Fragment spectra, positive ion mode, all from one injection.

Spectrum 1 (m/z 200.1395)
99.0567 | 93
110.0711 | 62 C5H8N3+ (C4H10O2 lost)
113.0331 | 18
113.0702 | 24 C5H9N2O+ (C4H9NO lost)
128.0583 | 37
153.9556 | 18
155.1185 | 61 C8H15N2O+ (CH3NO lost)
183.1125 | 100 C9H15N2O2+ (NH3 lost)
184.1162 | 24
200.1390 | 21 precursor
Annotation?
Tentative composition C9H18N3O2+. This scan alone may not settle the call. tR 59 s.

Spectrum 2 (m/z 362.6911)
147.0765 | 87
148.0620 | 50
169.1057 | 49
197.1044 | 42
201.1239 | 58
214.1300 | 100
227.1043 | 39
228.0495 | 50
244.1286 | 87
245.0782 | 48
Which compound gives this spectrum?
Low-mass fragments fit 148.0620 C6H6N5+, 147.0765 C5H11N2O3+. No formula scored well. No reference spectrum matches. tR 75 s.

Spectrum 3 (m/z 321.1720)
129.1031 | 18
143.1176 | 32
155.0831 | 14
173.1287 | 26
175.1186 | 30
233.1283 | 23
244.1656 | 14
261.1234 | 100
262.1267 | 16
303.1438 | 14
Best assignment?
Low-mass fragments fit 143.1176 C7H15N2O+. No formula scored well. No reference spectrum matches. tR 75 s.

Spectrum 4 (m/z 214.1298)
98.0596 | 30 C5H8NO+ (C3H8N4O lost)
110.0731 | 29
113.0364 | 12
127.0863 | 61 C6H11N2O+ (C2H5N3O lost)
155.0817 | 100 C7H11N2O2+ (CH5N3 lost)
156.0837 | 12
157.1047 | 8
162.1046 | 8
175.1201 | 10 C6H15N4O2+ (C2HN lost)
214.1310 | 23 precursor
Identity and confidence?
Tentative composition C8H16N5O2+. The call may need more than this one scan. tR 60 s.
Candidates for C8H15N5O2 [M+H]+, with the chance of each: 0.34 2-[3-[(2S)-3,6-dioxopiperazin-2-yl]propyl]guanidine, NC(N)=NCCCC1NC(=O)CNC1=O; 0.66 something else

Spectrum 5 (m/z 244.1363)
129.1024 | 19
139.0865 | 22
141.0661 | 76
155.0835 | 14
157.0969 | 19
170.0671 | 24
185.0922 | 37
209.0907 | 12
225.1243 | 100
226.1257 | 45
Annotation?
No formula scored well. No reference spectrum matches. tR 59 s.

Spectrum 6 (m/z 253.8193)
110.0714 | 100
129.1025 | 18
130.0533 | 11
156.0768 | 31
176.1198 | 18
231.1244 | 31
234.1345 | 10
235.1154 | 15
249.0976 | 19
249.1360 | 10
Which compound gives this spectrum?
No formula scored well. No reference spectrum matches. tR 51 s.

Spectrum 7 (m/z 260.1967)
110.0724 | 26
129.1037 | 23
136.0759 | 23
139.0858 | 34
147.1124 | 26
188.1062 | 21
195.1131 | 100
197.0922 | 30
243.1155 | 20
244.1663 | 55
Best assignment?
Tentative composition C12H26N3O3+. This scan alone may not settle the call. tR 75 s.

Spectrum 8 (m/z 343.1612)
127.0872 | 100 C6H11N2O+
128.0900 | 21
129.1026 | 67 C6H13N2O+
143.0814 | 16 C6H11N2O2+
145.0610 | 15 C5H9N2O3+ (C9H14N2O3 lost)
155.0815 | 54 C7H11N2O2+ (C7H12N2O4 lost)
171.0779 | 26
175.1186 | 18 C6H15N4O2+ (C8H8O4 lost)
186.1237 | 40 C8H16N3O2+ (C6H7NO4 lost)
189.0869 | 63 C7H13N2O4+ (C7H10N2O2 lost)
What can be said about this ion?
Tentative composition C14H23N4O6+. This ion alone may not settle the call. tR 63 s.

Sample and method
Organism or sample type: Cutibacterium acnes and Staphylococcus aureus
Instrument: maXis
Preparation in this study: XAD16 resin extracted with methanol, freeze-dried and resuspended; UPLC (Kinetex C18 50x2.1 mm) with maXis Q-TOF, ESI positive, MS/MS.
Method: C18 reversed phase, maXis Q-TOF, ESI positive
Medium: BHI with XAD16
Setting: anaerobic
Extract: methanol-water (4:1)
Strain: KPA171202 and JE2
Material: culture XAD16 extract
Treatment: coculture
Data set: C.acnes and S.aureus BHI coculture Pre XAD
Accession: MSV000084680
